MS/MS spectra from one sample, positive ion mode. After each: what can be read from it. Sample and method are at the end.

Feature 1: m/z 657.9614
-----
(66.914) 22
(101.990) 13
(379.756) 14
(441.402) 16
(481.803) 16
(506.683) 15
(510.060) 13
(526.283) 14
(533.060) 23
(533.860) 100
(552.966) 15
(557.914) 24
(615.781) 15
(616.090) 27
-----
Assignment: Reads as inorganic or metal-containing ion. Retention time: 2980 s.

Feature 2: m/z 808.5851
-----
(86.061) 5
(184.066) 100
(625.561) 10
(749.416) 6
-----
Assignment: Best ion formula, uncertain: C46H83NO8P+. Retention time: 2980 s.

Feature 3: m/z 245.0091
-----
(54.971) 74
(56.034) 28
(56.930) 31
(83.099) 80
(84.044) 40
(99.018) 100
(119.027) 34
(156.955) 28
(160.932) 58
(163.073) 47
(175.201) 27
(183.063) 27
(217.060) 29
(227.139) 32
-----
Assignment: No confident match or formula. Retention time: 2981 s.

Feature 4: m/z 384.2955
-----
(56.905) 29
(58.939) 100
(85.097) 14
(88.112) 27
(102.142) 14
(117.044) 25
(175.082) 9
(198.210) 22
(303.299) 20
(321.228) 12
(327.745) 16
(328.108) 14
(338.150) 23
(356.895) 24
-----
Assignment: No confident match or formula. Retention time: 2982 s.

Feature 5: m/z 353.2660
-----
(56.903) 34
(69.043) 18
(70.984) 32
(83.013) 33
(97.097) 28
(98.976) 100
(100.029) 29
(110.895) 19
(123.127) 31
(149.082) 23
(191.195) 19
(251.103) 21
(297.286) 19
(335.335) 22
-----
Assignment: Unknown. Retention time: 2982 s.

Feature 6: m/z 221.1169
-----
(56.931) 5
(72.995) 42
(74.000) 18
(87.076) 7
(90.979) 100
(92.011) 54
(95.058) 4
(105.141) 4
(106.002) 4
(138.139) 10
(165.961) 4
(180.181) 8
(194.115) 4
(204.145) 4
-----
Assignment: Best ion formula, uncertain: C13H17O3+. This scan alone may not settle the call. Much of the strong signal is not assigned to this ion. Retention time: 2985 s.

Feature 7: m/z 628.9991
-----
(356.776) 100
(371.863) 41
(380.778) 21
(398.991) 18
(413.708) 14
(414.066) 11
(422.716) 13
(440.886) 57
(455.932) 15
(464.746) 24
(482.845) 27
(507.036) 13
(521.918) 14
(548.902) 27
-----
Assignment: Reads as inorganic or metal-containing ion. Retention time: 2988 s.

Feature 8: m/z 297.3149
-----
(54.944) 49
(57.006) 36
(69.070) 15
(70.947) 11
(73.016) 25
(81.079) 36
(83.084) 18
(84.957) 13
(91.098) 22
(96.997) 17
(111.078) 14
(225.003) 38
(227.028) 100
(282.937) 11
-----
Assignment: Unknown. Retention time: 2993 s.

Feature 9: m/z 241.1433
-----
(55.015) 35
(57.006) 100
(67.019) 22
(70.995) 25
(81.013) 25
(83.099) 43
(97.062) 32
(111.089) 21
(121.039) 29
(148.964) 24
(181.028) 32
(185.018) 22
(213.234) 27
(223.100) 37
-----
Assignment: Unassigned. Retention time: 2996 s.

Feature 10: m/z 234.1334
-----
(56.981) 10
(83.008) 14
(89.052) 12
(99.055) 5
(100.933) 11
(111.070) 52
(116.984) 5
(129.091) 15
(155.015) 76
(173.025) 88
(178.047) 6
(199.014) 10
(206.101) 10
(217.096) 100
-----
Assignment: Precursor loses C2H4 to 206.101. Retention time: 2996 s.

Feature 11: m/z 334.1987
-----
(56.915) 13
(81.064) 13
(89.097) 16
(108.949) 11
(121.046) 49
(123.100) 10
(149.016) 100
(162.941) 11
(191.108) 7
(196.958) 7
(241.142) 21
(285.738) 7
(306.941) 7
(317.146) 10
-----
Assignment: Best ion formula, uncertain: C17H29NNaO4+. This ion alone may not settle the call. Much of the strong signal is not assigned to this ion. Retention time: 2999 s.

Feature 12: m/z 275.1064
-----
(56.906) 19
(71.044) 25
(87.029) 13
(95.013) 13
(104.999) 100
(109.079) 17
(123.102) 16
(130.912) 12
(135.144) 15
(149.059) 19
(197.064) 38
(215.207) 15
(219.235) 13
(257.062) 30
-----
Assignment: Not annotated. Retention time: 3003 s.

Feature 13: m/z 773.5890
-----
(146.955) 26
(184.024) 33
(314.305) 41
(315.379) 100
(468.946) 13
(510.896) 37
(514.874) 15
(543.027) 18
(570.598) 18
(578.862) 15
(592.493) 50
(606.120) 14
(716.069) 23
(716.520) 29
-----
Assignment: Best ion formula, uncertain: C43H83NO8P+. The selected precursor is its M+1 isotope peak. Retention time: 3004 s.

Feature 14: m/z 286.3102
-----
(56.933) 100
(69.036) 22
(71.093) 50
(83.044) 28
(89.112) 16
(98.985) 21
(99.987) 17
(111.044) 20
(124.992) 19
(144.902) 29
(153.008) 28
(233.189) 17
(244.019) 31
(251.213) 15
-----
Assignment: Not annotated. Retention time: 3004 s.

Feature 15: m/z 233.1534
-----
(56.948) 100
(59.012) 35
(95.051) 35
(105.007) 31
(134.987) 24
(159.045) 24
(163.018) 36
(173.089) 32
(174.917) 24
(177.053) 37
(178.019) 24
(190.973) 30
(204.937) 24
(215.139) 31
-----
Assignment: Best ion formula, uncertain: C15H21O2+. Much of the strong signal is not assigned to this ion. Retention time: 3006 s.

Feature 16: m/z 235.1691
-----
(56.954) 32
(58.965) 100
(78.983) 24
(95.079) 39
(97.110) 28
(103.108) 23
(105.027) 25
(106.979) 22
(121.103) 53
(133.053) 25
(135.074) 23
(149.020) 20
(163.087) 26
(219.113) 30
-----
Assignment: Best ion formula, uncertain: C15H23O2+. Much of the strong signal is not assigned to this ion. Retention time: 3008 s.

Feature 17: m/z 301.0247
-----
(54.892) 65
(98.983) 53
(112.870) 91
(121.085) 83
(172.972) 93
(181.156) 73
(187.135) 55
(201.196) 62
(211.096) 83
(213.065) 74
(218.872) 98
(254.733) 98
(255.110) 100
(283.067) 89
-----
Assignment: Unassigned. Retention time: 3009 s.

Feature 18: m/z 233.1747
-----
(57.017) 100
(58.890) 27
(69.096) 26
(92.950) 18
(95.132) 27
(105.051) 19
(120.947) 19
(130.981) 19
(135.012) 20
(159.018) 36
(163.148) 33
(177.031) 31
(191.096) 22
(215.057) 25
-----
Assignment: Not annotated. Retention time: 3010 s.

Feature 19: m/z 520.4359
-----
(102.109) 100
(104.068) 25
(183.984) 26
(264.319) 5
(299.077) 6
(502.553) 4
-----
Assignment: Best ion formula, uncertain: C32H58NO4+. This scan alone may not settle the call. Much of the strong signal is not assigned to this ion. Retention time: 3013 s.

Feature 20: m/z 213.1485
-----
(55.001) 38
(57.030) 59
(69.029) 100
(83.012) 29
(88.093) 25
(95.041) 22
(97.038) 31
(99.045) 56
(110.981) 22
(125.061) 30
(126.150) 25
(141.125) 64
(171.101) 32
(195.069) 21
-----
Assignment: Best ion formula, uncertain: C12H21O3+. Much of the strong signal is not assigned to this ion. Retention time: 3017 s.

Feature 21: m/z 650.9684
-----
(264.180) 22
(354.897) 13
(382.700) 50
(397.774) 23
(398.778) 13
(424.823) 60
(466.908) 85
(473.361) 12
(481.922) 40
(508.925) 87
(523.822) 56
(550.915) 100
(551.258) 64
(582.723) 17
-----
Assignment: Reads as inorganic or metal-containing ion. Retention time: 3017 s.

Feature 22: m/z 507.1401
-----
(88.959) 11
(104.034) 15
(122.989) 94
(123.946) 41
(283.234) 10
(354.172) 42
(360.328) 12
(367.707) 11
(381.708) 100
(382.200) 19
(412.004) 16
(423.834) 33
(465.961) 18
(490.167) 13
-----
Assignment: No confident match or formula. Retention time: 3020 s.

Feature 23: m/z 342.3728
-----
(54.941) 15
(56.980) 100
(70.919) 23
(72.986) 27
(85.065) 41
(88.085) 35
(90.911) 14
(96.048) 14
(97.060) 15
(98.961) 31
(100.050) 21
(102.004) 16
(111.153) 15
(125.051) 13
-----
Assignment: No confident match or formula. Retention time: 3021 s.

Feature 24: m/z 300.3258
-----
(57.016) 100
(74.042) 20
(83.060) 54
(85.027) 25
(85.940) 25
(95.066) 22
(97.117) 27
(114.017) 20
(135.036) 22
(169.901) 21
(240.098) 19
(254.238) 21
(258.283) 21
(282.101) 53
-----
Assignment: No annotation. Retention time: 3022 s.

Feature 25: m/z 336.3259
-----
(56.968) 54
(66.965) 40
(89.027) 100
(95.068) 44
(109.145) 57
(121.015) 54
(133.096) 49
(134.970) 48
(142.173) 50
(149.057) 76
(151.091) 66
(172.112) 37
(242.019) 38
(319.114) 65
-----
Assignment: Not annotated. Retention time: 3023 s.

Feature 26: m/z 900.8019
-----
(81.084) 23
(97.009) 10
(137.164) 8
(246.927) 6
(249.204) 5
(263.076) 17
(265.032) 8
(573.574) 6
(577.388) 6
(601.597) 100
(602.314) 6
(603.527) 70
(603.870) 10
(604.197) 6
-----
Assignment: Composition C57H106NO6+; not identified further. Retention time: 3029 s.

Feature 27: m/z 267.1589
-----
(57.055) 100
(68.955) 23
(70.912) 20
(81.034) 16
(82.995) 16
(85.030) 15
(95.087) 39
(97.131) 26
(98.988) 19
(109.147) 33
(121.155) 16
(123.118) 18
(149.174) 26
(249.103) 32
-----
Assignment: Best ion formula, uncertain: C15H23O4+. Much of the strong signal is not assigned to this ion. Retention time: 3034 s.

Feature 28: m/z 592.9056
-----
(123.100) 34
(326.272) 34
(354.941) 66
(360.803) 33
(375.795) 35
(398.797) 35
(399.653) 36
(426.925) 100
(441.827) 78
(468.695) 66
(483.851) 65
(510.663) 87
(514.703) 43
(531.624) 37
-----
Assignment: Reads as inorganic or metal-containing ion. Retention time: 3034 s.

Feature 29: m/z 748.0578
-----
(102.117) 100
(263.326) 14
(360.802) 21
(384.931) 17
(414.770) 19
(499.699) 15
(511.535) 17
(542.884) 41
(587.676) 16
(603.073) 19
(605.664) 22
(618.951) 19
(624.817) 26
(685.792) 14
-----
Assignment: Not annotated. Retention time: 3036 s.

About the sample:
Organism: Homo sapiens
Instrument: Orbitrap Eclipse
Sample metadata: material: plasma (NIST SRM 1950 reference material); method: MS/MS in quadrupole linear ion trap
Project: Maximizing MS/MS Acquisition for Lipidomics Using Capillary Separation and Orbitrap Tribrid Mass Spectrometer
